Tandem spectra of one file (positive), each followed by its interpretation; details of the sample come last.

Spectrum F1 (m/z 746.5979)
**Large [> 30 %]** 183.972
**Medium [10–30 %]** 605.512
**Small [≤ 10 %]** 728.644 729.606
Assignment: Tentative formulas, best first: C42H86NO5P2+ (63% of fragment height). Elutes at 73.3 min.

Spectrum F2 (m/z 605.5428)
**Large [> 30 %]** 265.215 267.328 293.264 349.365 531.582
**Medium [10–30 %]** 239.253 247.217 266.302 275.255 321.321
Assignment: No confident match or formula. Elutes at 72.6 min.

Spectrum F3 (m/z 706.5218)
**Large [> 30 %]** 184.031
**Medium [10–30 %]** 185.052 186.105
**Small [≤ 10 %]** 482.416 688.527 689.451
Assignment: Tentative formulas, best first: C39H73NNaO8+ (79% of fragment height). Elutes at 49.5 min.

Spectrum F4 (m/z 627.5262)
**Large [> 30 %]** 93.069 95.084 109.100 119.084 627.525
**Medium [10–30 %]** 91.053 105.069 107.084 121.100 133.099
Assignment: No confident match or formula. Elutes at 49.1 min.

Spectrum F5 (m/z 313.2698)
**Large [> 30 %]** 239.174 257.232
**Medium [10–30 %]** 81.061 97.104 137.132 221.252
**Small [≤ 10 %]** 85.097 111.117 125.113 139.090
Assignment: Small ions: 111.117 C8H15+. Elutes at 65.5 min.

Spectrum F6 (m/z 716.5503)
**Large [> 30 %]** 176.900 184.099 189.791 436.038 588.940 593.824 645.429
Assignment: Ion formula probably C40H77NO7P+. What was isolated is the M+2 isotope of that ion. Elutes at 55.6 min.

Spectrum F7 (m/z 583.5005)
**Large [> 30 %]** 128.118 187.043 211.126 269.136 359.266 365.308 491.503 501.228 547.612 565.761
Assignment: Small ions: 128.118 C6H14N3+. Elutes at 55.7 min.

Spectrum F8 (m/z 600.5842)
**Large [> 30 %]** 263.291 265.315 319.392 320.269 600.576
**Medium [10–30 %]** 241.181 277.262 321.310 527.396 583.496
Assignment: No confident match or formula. Elutes at 65.3 min.

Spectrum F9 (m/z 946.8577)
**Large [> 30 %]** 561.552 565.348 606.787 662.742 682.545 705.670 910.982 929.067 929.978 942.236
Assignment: Ion formula probably C63H112NO4+. Another ion of the same compound would help confirm this. Elutes at 72.3 min.

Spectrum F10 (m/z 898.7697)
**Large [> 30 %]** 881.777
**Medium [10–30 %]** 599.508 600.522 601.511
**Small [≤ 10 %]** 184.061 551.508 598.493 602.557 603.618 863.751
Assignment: Ion formula probably C53H104NO9+. This spectrum alone may not be enough to confirm it. Some main peaks are unassigned, so the spectrum may be mixed. Elutes at 69.3 min.

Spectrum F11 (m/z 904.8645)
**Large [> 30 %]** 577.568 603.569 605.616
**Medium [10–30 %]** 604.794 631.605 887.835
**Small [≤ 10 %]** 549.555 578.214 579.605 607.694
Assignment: Ion formula probably C58H114NO5+. Another ion of the same compound would help confirm this. Elutes at 73.0 min.

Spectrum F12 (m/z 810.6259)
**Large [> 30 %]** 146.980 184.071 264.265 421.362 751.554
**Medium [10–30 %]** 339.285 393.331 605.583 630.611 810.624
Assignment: Ion formula probably C47H87NO7P+. What was isolated is the M+2 isotope of that ion. Elutes at 63.8 min.

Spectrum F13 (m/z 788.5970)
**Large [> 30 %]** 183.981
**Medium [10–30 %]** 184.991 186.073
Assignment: Ion formula probably C44H85NO8P+. What was isolated is the M+2 isotope of that ion. Elutes at 57.0 min.

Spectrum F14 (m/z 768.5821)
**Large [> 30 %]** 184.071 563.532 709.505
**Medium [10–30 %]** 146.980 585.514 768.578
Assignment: Ion formula probably C42H84NNaO7P+. Elutes at 58.5 min.

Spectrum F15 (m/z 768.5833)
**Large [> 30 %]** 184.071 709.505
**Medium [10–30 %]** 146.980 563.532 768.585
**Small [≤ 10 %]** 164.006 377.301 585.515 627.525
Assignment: Ion formula probably C42H84NNaO7P+. Class: Glycerophospholipids. Elutes at 61.3 min.
Peak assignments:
- 377.301 C22H42NaO3+
- 768.585 C42H84NNaO7P+ precursor

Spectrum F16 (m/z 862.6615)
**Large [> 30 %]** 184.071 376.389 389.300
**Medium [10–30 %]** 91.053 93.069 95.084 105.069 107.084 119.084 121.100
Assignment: Small ions: 91.053 C7H7+. Commonly read as 91.053 (benzyl or tropylium), though other structures fit. Elutes at 65.1 min.

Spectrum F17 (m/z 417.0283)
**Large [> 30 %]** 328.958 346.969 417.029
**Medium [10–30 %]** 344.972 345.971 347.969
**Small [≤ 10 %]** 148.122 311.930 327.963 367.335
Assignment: Tentative formulas, best first: C12H15N2NaO11P+ (58% of fragment height). Elutes at 55.8 min.

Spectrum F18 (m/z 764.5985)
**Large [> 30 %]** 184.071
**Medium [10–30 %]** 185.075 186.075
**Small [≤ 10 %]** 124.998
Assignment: Ion formula probably C42H85NO8P+. What was isolated is the M+2 isotope of that ion. Elutes at 58.5 min.

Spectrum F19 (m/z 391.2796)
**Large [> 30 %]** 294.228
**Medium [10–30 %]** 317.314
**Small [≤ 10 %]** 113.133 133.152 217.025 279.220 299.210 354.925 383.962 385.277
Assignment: Tentative formulas, best first: C19H39N2O6+ (44% of fragment height). Elutes at 65.0 min.

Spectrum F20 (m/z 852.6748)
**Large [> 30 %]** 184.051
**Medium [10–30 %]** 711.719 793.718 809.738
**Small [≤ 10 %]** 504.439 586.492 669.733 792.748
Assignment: Tentatively the lipid PC O-42:5 (C50H92NO7P, [M+H]+). What was isolated is the M+2 isotope of that ion. Elutes at 64.3 min.

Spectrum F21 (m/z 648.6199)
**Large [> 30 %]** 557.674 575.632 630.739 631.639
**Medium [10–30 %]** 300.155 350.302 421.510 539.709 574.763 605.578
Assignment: Reads as inorganic or metal-containing ion. Elutes at 63.8 min.

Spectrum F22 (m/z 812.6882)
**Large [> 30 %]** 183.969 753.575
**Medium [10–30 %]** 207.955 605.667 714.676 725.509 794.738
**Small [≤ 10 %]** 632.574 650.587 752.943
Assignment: Ion formula probably C48H95NO6P+. Another ion of the same compound would help confirm this. Some main peaks are unassigned, so the spectrum may be mixed. Elutes at 63.4 min.

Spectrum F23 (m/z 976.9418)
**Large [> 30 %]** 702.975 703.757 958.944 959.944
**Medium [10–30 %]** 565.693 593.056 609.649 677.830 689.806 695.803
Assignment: Tentatively the lipid Cer 66:6;O2 (C66H121NO3, [M+H]+). Elutes at 74.3 min.

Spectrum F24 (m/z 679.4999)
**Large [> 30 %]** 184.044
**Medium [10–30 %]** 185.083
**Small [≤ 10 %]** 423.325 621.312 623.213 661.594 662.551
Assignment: Tentative formulas, best first: C35H72N2O8P+ (57% of fragment height). Elutes at 48.2 min.

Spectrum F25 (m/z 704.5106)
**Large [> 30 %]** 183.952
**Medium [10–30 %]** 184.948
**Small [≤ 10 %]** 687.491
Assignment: Tentative formulas, best first: C33H76N3O8P2+ (77% of fragment height). Elutes at 47.3 min.

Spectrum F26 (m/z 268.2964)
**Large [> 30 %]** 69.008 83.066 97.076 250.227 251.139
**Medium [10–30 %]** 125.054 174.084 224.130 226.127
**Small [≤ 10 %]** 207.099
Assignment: Not annotated. Elutes at 65.1 min.

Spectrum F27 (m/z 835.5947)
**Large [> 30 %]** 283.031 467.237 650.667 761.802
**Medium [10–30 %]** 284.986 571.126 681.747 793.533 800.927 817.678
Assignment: Ion formula probably C47H84N2O8P+. This scan alone may not settle the call. Elutes at 48.3 min.

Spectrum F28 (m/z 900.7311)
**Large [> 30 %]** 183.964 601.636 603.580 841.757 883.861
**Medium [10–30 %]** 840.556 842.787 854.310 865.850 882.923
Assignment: Ion formula probably C52H101NO8P+. What was isolated is the M+2 isotope of that ion. Elutes at 77.2 min.

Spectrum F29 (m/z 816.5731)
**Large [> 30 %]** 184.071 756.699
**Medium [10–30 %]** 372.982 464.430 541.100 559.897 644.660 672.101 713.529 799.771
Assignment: Ion formula probably C44H83NO10P+. Elutes at 50.2 min.

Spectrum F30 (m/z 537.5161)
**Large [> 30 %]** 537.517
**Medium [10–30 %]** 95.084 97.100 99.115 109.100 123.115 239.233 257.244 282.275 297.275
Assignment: Unknown. Elutes at 58.9 min.

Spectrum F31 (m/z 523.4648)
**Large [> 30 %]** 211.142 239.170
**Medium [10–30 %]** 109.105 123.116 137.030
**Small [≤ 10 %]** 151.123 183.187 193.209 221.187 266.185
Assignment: Small ions: 151.123 C9H15N2+, 123.116 C9H15+. Elutes at 69.5 min.

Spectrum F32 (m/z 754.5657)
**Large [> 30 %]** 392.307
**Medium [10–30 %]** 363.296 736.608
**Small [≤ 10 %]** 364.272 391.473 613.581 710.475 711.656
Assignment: Tentative formulas, best first: C43H82NO5P2+ (66% of fragment height). Elutes at 60.8 min.

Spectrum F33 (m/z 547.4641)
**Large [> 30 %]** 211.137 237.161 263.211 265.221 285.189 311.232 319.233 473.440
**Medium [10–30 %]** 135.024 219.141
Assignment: Not annotated. Elutes at 69.7 min.

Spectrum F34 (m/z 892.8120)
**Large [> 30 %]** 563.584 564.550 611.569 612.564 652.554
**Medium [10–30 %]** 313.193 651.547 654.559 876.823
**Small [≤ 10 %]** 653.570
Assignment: Ion formula probably C59H106NO4+. Another ion of the same compound would help confirm this. Elutes at 71.6 min.

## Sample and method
Organism: Homo sapiens
MS platform: LTQ Orbitrap Velos
Strain: Calu-3
Extract: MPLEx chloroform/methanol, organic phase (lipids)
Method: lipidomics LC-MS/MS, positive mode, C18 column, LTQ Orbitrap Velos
Material: cultured lung cells, lipid extract
Time: 24 h
Treatment: mock infection
Data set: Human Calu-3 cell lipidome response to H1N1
